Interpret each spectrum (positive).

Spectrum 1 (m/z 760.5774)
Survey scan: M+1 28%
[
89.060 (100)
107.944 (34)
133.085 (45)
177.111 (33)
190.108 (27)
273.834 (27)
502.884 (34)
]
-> Ion formula probably C38H82NO13+. A better scan would help confirm this. Confidence 0.70. RT 23.2 min. Energy setting: 30.
Possible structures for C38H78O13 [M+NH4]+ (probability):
- CCCCCCCCCCCCCCOCCOCCOCCOCCOCCOCCOCCOCCOCCOCCOCCOCCO (0.11)
- CCCCCCCOCCOCCOCCOCCOCCOCCOCCOCCOCCOCCOCCOCCOCCCCCCC (0.03)
- CCCCCCCCOCCOCCOCCOCCOCCOCCOCCOCCOCCOCCOCCOCCOCCCCCC (0.03)
- not listed (0.83)
Fragment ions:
- 89.060 C4H9O2+
- 133.085 C6H13O3+
- 177.111 C8H17O4+

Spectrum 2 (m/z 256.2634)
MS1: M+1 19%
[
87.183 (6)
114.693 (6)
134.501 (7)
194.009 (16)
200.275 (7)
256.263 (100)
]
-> Ion formula probably C16H34NO+. Possibly formed in the source. RT 23.2 min. Energy setting: 30.

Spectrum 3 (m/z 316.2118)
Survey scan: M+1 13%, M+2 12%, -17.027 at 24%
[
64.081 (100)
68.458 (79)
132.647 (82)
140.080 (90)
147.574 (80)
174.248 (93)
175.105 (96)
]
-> Ion formula probably C16H30NO5+. A better scan would help confirm this. Some main peaks are unassigned, so the spectrum may be mixed. RT 23.2 min. Energy setting: 30.

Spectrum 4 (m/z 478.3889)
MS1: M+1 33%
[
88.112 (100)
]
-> Ion formula C29H52NO4+; adduct and structure open. A better scan would help confirm this. Confidence 0.91. RT 23.2 min. Energy setting: 30.
Fragment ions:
- 88.112 C5H14N+

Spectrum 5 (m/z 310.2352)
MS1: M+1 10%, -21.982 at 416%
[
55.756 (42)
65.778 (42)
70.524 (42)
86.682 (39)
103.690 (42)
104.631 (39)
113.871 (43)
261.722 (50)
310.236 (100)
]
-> Ion formula C16H33NNaO3+; adduct and structure open. This ion alone may not settle the call. Some main peaks are unassigned, so the spectrum may be mixed. RT 23.2 min. Energy setting: 30.

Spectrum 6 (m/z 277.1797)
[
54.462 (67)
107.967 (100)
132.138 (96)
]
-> Ion formula probably C17H25O3+. This ion alone may not settle the call. Some main peaks are unassigned, so the spectrum may be mixed. The spectrum may be mixed. RT 23.2 min. Energy setting: 30.

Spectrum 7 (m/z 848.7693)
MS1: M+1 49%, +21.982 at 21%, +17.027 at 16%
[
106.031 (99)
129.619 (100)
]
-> Ion formula C53H102NO6+; adduct and structure open. A better scan would help confirm this. Some main peaks are unassigned, so the spectrum may be mixed. RT 23.2 min. Energy setting: 30.

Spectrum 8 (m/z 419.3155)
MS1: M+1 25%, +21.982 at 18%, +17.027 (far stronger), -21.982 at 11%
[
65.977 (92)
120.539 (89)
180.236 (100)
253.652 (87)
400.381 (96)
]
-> Ion formula C26H43O4+; adduct and structure open. A better scan would help confirm this. Some main peaks are unassigned, so the spectrum may be mixed. RT 23.2 min. Energy setting: 30.

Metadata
MS platform: Thermo Orbitrap ID-X Tribrid
Method: positive mode lipidomics, C18
Run type: pooled QC
Sample: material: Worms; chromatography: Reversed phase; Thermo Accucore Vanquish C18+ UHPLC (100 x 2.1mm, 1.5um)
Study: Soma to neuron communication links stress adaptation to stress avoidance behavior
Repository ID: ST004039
